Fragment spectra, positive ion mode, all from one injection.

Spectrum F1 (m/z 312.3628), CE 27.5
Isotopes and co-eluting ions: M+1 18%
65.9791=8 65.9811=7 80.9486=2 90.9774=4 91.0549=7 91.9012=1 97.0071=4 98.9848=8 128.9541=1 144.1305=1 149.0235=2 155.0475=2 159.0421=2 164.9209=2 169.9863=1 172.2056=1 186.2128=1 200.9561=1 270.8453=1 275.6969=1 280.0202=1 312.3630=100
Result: Low-mass fragments fit 91.0549 C7H7+. Possible markers: 91.0549 (benzyl or tropylium). Observed at 171 s.

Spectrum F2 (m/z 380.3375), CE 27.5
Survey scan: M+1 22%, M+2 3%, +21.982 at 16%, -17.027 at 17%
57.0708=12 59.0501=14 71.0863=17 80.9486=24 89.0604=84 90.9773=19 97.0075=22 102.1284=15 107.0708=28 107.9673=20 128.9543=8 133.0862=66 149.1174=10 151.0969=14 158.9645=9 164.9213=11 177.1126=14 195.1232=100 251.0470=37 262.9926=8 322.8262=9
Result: Tentatively 3,6,9,12-Tetraoxatetracosan-1-ol, CCCCCCCCCCCCOCCOCCOCCOCCO or a related isomer (C20H42O5, [M+NH4]+). (p = 0.59). Observed at 171 s.
Chance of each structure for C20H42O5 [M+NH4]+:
  3,6,9,12-Tetraoxatetracosan-1-ol, CCCCCCCCCCCCOCCOCCOCCOCCO 0.59
  2-[2-[2-(2-dodecan-2-yloxyethoxy)ethoxy]ethoxy]ethanol, CCCCCCCCCCC(C)OCCOCCOCCOCCO 0.15
  none of these 0.26
Peak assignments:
  195.1232 C8H19O5+
  151.0969 C6H15O4+
  149.1174 C7H17O3+
  107.0708 C4H11O3+
  71.0863 C5H11+
  59.0501 C3H7O+
  57.0708 C4H9+

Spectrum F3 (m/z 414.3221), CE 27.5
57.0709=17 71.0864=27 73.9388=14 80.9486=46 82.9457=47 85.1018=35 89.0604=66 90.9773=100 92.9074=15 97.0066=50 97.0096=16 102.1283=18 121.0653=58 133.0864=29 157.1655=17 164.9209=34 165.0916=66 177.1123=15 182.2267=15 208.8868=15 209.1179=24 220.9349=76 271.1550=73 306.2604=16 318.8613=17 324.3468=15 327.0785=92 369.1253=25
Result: Tentative composition C23H44NO5+. Much of the strong signal is not assigned to this ion. The spectrum may be mixed. Observed at 172 s.

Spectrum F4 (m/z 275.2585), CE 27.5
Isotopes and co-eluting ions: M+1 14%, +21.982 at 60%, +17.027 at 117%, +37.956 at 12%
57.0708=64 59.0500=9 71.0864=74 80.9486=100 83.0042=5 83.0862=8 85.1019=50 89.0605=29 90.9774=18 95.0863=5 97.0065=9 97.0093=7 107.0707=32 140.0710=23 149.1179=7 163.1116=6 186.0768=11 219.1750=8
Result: Composition C16H35O3+; not identified further. (p = 1.00). Observed at 172 s.
Peak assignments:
  149.1179 C7H17O3+
  107.0707 C4H11O3+
  95.0863 C7H11+
  85.1019 C6H13+
  83.0862 C6H11+
  71.0864 C5H11+
  59.0500 C3H7O+
  57.0708 C4H9+

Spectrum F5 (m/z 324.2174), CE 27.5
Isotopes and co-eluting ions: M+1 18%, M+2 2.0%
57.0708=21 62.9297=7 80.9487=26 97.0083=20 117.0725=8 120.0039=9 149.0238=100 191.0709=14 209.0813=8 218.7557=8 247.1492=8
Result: C18H30NO4+; most likely C18H26O4 as [M+NH4]+. No structure assigned. A better scan would help confirm this. (p = 0.81). Observed at 173 s.
Peak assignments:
  209.0813 C11H13O4+
  149.0238 C8H5O3+
  57.0708 C4H9+

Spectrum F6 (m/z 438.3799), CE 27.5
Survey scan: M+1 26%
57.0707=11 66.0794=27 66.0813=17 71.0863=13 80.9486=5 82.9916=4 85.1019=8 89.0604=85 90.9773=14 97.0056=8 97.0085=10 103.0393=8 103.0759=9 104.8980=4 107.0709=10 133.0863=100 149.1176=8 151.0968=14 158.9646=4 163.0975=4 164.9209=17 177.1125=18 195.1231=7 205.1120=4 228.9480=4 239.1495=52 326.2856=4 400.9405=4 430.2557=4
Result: C23H52NO6+; most likely C23H48O6 as [M+NH4]+. No structure assigned. (p = 0.85). Observed at 173 s.
Chance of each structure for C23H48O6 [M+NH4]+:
  2-[2-[2-[2-(2-tridecoxyethoxy)ethoxy]ethoxy]ethoxy]ethanol, CCCCCCCCCCCCCOCCOCCOCCOCCOCCO 0.13
  CCCCCCCCCCCC(C)OCCOCCOCCOCCOCCO (in silico) 0.08
  CCCCCCCC(CCCCC)OCCOCCOCCOCCOCCO 0.03
  none of these 0.76
Peak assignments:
  239.1495 C10H23O6+
  195.1231 C8H19O5+
  151.0968 C6H15O4+
  149.1176 C7H17O3+
  107.0709 C4H11O3+
  103.0759 C5H11O2+
  103.0393 C4H7O3+
  85.1019 C6H13+
  71.0863 C5H11+
  57.0707 C4H9+

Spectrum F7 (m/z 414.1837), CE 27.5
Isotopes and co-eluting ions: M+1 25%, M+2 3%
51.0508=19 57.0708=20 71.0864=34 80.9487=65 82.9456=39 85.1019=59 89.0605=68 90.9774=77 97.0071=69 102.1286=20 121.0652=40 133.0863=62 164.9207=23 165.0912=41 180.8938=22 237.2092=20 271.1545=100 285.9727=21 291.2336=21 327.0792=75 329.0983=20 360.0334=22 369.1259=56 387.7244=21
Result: Losses from the precursor: C2H7N to 369.1259. Low-mass fragments fit 133.0863 C6H13O3+, 121.0652 C8H9O+. Possible markers: 133.0863 (polyethylene glycol unit). Observed at 174 s.

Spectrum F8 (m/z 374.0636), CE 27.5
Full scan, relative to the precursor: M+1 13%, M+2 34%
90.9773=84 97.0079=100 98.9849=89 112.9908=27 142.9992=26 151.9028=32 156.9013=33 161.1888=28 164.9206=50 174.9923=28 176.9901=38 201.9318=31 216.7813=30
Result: Likely inorganic or metal-containing ion. A better scan would help confirm this. (p = 0.78). Observed at 174 s.

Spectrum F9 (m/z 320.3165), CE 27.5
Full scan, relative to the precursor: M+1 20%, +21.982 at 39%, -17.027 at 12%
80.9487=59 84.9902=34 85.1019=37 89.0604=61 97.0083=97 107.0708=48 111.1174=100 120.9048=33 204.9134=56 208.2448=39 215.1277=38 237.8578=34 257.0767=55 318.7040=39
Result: Tentative composition C18H42NO3+. A better scan would help confirm this. Much of the strong signal is not assigned to this ion. Observed at 175 s.

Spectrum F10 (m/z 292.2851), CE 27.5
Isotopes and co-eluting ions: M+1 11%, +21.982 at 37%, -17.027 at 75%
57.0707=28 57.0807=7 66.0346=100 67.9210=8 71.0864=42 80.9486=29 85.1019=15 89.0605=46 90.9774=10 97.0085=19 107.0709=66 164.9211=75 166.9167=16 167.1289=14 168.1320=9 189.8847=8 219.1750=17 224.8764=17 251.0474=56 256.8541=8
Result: C16H38NO3+; most likely C16H34O3 as [M+NH4]+. No structure assigned. Observed at 175 s.

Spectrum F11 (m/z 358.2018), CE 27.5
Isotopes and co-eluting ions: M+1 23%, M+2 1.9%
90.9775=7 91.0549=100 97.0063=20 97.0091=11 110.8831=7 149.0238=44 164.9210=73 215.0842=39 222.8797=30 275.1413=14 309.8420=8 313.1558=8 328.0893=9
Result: Tentative composition C21H28NO4+. This spectrum alone may not be enough to confirm it. Much of the strong signal is not assigned to this ion. Observed at 175 s.

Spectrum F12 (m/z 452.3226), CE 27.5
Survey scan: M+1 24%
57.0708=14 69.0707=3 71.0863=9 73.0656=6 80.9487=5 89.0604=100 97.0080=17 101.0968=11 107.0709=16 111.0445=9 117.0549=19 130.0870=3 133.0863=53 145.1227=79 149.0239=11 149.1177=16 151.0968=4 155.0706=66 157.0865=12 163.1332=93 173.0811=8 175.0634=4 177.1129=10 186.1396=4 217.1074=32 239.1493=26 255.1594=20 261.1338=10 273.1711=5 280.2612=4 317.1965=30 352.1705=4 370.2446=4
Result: [M+NH4]+ of C22H42O8, probably Bis[2-(2-butoxyethoxy)ethyl] hexandioate, CCCCOCCOCCOC(=O)CCCCC(=O)OCCOCCOCCCC. (p = 0.72). Observed at 176 s.
Chance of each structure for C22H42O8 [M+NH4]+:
  Bis[2-(2-butoxyethoxy)ethyl] hexandioate, CCCCOCCOCCOC(=O)CCCCC(=O)OCCOCCOCCCC 0.72
  none of these 0.28
Peak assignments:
  239.1493 C10H23O6+
  217.1074 C10H17O5+
  177.1129 C8H17O4+
  173.0811 C8H13O4+
  163.1332 C8H19O3+
  157.0865 C8H13O3+
  155.0706 C8H11O3+
  151.0968 C6H15O4+
  149.1177 C7H17O3+
  149.0239 C8H5O3+
  145.1227 C8H17O2+
  133.0863 C6H13O3+
  117.0549 C5H9O3+
  111.0445 C6H7O2+
  107.0709 C4H11O3+
  101.0968 C6H13O+
  89.0604 C4H9O2+
  73.0656 C4H9O+
  71.0863 C5H11+
  57.0708 C4H9+

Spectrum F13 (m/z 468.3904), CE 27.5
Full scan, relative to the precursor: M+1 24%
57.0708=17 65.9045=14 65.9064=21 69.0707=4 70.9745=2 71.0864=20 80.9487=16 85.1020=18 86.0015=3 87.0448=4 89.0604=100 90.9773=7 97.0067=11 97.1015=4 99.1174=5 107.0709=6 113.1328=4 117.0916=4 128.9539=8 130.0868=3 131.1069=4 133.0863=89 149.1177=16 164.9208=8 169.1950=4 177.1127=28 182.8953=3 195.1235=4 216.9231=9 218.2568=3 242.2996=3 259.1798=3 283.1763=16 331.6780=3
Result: Tentatively Hexaethylene glycol monododecyl ether, CCCCCCCCCCCCOCCOCCOCCOCCOCCOCCO or a related isomer (C24H50O7, [M+NH4]+). Likely class: Organooxygen compounds. (p = 0.52). Observed at 176 s.
Chance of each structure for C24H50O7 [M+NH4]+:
  Hexaethylene glycol monododecyl ether, CCCCCCCCCCCCOCCOCCOCCOCCOCCOCCO 0.41
  CCCCCCCCCCC(C)OCCOCCOCCOCCOCCOCCO (in silico) 0.03
  none of these 0.56
Peak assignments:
  283.1763 C12H27O7+
  149.1177 C7H17O3+
  107.0709 C4H11O3+
  99.1174 C7H15+
  97.1015 C7H13+
  85.1020 C6H13+
  71.0864 C5H11+
  69.0707 C5H9+
  57.0708 C4H9+

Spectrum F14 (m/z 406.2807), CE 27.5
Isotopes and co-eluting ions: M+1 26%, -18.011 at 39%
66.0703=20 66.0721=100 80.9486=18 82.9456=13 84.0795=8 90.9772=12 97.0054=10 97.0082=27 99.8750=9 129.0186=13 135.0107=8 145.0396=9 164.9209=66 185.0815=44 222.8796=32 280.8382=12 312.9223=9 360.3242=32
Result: Tentative composition C20H40NO7+. This spectrum alone may not be enough to confirm it. Much of the strong signal is not assigned to this ion. Observed at 176 s.

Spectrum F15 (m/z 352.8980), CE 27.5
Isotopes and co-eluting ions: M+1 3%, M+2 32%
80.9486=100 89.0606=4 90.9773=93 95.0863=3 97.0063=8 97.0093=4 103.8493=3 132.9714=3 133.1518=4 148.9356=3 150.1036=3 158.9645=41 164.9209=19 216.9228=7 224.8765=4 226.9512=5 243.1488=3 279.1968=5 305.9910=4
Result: Likely inorganic or metal-containing ion. (p = 0.80). Observed at 176 s.

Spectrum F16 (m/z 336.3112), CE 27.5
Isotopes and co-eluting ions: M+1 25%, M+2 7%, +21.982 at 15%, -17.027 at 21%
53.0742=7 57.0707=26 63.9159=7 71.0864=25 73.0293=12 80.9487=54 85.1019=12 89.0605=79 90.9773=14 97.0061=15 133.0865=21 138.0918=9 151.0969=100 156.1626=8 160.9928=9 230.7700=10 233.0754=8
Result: [M+NH4]+ of C18H38O4; probably Triethylene Glycol Monododecyl Ether, CCCCCCCCCCCCOCCOCCOCCO or a near isomer. Likely class: Organooxygen compounds. (p = 0.74). Observed at 177 s.
Chance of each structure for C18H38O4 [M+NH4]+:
  Triethylene Glycol Monododecyl Ether, CCCCCCCCCCCCOCCOCCOCCO 0.74
  2-[2-(2-dodecan-2-yloxyethoxy)ethoxy]ethanol, CCCCCCCCCCC(C)OCCOCCOCCO 0.05
  2-[2-(2-dodecan-3-yloxyethoxy)ethoxy]ethanol, CCCCCCCCCC(CC)OCCOCCOCCO 0.04
  none of these 0.17
Peak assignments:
  151.0969 C6H15O4+
  85.1019 C6H13+
  73.0293 C3H5O2+
  71.0864 C5H11+
  57.0707 C4H9+

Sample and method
Organism: Homo sapiens
Instrument: Thermo Q Exactive Orbitrap
Treatment: adipogenic differentiation cocktail
Strain: TERT-hWA
Time: day 0
Extract: hexane phase
Method: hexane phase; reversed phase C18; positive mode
Material: Adipocyte spheroids
Dataset: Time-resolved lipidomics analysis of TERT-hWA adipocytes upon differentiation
